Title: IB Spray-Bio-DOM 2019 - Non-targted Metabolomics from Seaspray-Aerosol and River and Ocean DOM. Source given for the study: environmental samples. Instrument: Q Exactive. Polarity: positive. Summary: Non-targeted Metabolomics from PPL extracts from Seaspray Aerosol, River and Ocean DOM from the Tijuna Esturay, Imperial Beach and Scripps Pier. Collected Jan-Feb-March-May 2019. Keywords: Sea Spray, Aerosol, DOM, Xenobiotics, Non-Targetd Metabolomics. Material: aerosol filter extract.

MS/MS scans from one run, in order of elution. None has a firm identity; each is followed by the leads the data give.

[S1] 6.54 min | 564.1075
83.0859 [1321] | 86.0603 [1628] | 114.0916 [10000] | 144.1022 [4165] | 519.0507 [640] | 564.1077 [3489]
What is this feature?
Small ions: 144.1022 C7H14NO2+, 114.0916 C6H12NO+, 86.0603 C4H8NO+, 83.0859 C6H11+. Candidate ion formulas, none certain: C16H27N3O17P+ (88% of fragment height).

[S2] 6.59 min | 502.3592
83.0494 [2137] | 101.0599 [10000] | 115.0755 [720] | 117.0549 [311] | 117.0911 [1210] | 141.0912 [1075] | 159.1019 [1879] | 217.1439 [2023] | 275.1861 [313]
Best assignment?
Tentative composition C23H52NO10+.
Peaks:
217.1439: C11H21O4+
159.1019: C8H15O3+
141.0912: C8H13O2+
117.0911: C6H13O2+
115.0755: C6H11O2+
101.0599: C5H9O2+
83.0494: C5H7O+

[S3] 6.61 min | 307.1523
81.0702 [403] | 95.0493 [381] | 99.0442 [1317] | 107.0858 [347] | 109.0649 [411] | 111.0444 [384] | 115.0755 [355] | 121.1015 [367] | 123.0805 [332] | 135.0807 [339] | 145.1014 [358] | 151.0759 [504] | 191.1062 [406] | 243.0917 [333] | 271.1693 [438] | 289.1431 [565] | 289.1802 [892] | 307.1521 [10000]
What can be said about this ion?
Precursor loses H2O to 289.1431. Small ions: 151.0759 C9H11O2+, 145.1014 C11H13+, 135.0807 C9H11O+, 123.0805 C8H11O+, 121.1015 C9H13+, 115.0755 C6H11O2+, 111.0444 C6H7O2+, 109.0649 C7H9O+, 107.0858 C8H11+, 99.0442 C5H7O2+, 95.0493 C6H7O+, 81.0702 C6H9+.

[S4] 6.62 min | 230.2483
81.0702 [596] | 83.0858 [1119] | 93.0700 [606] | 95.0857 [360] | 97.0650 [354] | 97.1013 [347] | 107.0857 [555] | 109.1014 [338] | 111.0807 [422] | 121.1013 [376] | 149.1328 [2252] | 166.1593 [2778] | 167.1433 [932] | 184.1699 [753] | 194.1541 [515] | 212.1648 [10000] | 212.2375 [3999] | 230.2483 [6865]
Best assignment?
Ion C14H32NO+, likely [M+H]+ of C14H31NO; structure open. Much of the strong signal is not assigned to this ion.

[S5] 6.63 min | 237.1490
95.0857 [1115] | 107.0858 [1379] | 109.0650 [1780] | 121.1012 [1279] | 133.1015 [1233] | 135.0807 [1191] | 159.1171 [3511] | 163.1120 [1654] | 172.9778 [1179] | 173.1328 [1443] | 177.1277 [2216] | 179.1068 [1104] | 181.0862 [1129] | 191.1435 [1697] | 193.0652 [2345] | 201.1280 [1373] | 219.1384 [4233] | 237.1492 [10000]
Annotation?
Ion C14H21O3+, likely [M+H]+ of C14H20O3; structure open.
Peaks:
237.1492: C14H21O3+ (precursor)
219.1384: C14H19O2+ (loss of H2O)
201.1280: C14H17O+ (loss of 2 H2O)
191.1435: C13H19O+ (loss of CH2O2)
181.0862: C10H13O3+ (loss of C4H8)
179.1068: C11H15O2+ (loss of C3H6O)
177.1277: C12H17O+ (loss of C2H4O2)
173.1328: C13H17+ (loss of CH2O2 + H2O)
163.1120: C11H15O+ (loss of C3H6O2)
159.1171: C12H15+ (loss of C2H6O3)
135.0807: C9H11O+ (loss of C5H10O2)
133.1015: C10H13+ (loss of C4H8O3)
121.1012: C9H13+ (loss of C5H8O3)
109.0650: C7H9O+ (loss of C7H12O2)
107.0858: C8H11+ (loss of C6H10O3)
95.0857: C7H11+ (loss of C7H10O3)

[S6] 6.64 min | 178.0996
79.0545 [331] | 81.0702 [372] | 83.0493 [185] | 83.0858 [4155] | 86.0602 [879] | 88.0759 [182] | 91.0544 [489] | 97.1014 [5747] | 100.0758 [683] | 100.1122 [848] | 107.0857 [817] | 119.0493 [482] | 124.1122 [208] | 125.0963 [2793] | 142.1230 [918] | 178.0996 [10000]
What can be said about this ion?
[M+H]+ of C8H16ClNO; best candidate, uncertain: 8-chlorooctanamide, NC(=O)CCCCCCCCl. Class: Fatty Acyls.
Peaks:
178.0996: C8H17ClNO+ (precursor)
142.1230: C8H16NO+ (loss of HCl)
100.1122: C6H14N+ (loss of C2H3ClO)
100.0758: C5H10NO+ (loss of C3H7Cl)
97.1014: C7H13+ (loss of CH4ClNO)
86.0602: C4H8NO+ (loss of C4H9Cl)
83.0858: C6H11+ (loss of C2H6ClNO)
81.0702: C6H9+ (loss of C2H8ClNO)
79.0545: C6H7+ (loss of C2H10ClNO)
Candidates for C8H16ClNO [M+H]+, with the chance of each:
8-chlorooctanamide, NC(=O)CCCCCCCCl 0.64
something else 0.36

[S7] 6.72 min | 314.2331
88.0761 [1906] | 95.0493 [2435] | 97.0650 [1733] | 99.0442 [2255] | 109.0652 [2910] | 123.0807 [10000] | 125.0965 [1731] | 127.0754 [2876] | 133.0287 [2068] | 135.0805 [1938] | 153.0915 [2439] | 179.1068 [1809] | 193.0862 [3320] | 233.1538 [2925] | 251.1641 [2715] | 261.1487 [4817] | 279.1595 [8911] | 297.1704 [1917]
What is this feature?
Ion C17H32NO4+, likely [M+NH4]+ of C17H28O4; structure open.
Peaks:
251.1641: C15H23O3+ (loss of C2H9NO)
233.1538: C15H21O2+ (loss of C2H11NO2)
153.0915: C9H13O2+ (loss of C8H19NO2)
135.0805: C9H11O+ (loss of C8H21NO3)
133.0287: C8H5O2+ (loss of C9H27NO2)
127.0754: C7H11O2+ (loss of C10H21NO2)
125.0965: C8H13O+ (loss of C9H19NO3)
123.0807: C8H11O+ (loss of C9H21NO3)
109.0652: C7H9O+
99.0442: C5H7O2+
97.0650: C6H9O+
95.0493: C6H7O+

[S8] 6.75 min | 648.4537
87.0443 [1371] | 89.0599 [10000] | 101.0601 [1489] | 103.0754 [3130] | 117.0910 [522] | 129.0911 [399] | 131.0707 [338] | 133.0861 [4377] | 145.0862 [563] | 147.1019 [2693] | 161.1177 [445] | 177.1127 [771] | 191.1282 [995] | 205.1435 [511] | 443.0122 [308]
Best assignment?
Ion C30H66NO13+, likely [M+NH4]+ of C30H62O13; structure open. Class: Organooxygen compounds.
Peaks:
205.1435: C10H21O4+
191.1282: C9H19O4+
177.1127: C8H17O4+
161.1177: C8H17O3+
147.1019: C7H15O3+
145.0862: C7H13O3+
133.0861: C6H13O3+
117.0910: C6H13O2+
103.0754: C5H11O2+
101.0601: C5H9O2+
89.0599: C4H9O2+
87.0443: C4H7O2+

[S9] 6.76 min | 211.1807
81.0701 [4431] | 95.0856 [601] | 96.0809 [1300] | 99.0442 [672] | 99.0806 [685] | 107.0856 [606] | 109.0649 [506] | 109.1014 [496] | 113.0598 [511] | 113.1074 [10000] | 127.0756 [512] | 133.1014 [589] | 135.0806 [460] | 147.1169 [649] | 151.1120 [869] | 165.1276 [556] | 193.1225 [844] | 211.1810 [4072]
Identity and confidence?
Tentative composition C12H23N2O+. This spectrum alone may not be enough to confirm it.
Peaks:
211.1810: C12H23N2O+ (precursor)
165.1276: C11H17O+ (loss of CH6N2)
151.1120: C10H15O+ (loss of C2H8N2)
147.1169: C11H15+ (loss of CH8N2O)
133.1014: C10H13+ (loss of C2H10N2O)
113.1074: C6H13N2+ (loss of C6H10O)
109.1014: C8H13+ (loss of C4H10N2O)
109.0649: C7H9O+ (loss of C5H14N2)
107.0856: C8H11+ (loss of C4H12N2O)
99.0806: C6H11O+ (loss of C6H12N2)
96.0809: C6H10N+ (loss of C6H13NO)
95.0856: C7H11+ (loss of C5H12N2O)
81.0701: C6H9+ (loss of C6H14N2O)
Candidates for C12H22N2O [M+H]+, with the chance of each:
N-(5-cyanopentyl)hexanamide, CCCCCC(=O)NCCCCCC#N 0.20
CC(C)(C)CC(=O)N1CCC2CNCC21 0.04
something else 0.76

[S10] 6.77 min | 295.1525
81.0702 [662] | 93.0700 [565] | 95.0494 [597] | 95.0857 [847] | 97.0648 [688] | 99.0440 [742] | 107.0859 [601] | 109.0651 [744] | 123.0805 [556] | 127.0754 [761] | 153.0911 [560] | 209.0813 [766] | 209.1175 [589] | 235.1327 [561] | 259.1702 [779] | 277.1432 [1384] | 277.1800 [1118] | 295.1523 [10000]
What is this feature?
Tentative composition C14H24NaO5+. This ion alone may not settle the call.
Peaks:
295.1523: C14H24NaO5+ (precursor)
235.1327: C14H19O3+ (loss of H5NaO2)
209.1175: C12H17O3+ (loss of C2H7NaO2)
153.0911: C9H13O2+ (loss of C5H11NaO3)
127.0754: C7H11O2+ (loss of C7H13NaO3)
123.0805: C8H11O+ (loss of C6H13NaO4)
109.0651: C7H9O+ (loss of C7H15NaO4)
107.0859: C8H11+ (loss of C6H13NaO5)
99.0440: C5H7O2+ (loss of C9H17NaO3)
97.0648: C6H9O+ (loss of C8H15NaO4)
95.0857: C7H11+
95.0494: C6H7O+
93.0700: C7H9+
81.0702: C6H9+

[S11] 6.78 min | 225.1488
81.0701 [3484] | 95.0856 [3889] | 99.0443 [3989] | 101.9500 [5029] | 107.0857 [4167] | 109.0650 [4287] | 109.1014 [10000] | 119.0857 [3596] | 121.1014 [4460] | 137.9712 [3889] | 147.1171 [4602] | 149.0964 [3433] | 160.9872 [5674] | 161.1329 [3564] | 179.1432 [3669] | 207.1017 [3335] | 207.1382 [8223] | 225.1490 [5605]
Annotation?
Ion C13H21O3+, likely [M+H]+ of C13H20O3; structure open.
Peaks:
225.1490: C13H21O3+ (precursor)
207.1382: C13H19O2+ (loss of H2O)
179.1432: C12H19O+ (loss of CH2O2)
161.1329: C12H17+ (loss of CH2O2 + H2O)
149.0964: C10H13O+ (loss of C3H8O2)
147.1171: C11H15+ (loss of C2H6O3)
121.1014: C9H13+ (loss of C4H8O3)
119.0857: C9H11+ (loss of C4H10O3)
109.1014: C8H13+ (loss of C5H8O3)
109.0650: C7H9O+ (loss of C6H12O2)
107.0857: C8H11+ (loss of C5H10O3)
99.0443: C5H7O2+ (loss of C8H14O)
95.0856: C7H11+ (loss of C6H10O3)
81.0701: C6H9+ (loss of C7H12O3)

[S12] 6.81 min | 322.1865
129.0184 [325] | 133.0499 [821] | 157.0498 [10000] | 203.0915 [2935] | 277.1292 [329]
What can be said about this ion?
Ion C14H28NO7+, likely [M+NH4]+ of C14H24O7; structure open. A better scan would help confirm this.
Peaks:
203.0915: C9H15O5+ (loss of C5H13NO2)
157.0498: C7H9O4+ (loss of C7H19NO3)
133.0499: C5H9O4+ (loss of C9H19NO3)

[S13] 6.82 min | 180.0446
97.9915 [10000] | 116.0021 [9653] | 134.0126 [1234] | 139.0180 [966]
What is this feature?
Reads as calcium adduct ion (CaC6H10N3O+).

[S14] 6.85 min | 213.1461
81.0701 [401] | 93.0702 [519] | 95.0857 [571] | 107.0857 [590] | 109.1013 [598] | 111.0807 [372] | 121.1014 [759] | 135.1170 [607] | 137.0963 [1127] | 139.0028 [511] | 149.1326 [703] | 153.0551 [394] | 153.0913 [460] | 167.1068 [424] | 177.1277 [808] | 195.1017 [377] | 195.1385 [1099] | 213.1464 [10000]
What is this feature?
Tentative composition C10H22NaO3+. This ion alone may not settle the call.

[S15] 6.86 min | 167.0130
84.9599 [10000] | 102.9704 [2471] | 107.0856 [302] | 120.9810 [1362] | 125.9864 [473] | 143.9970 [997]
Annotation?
Likely inorganic or metal-containing ion.
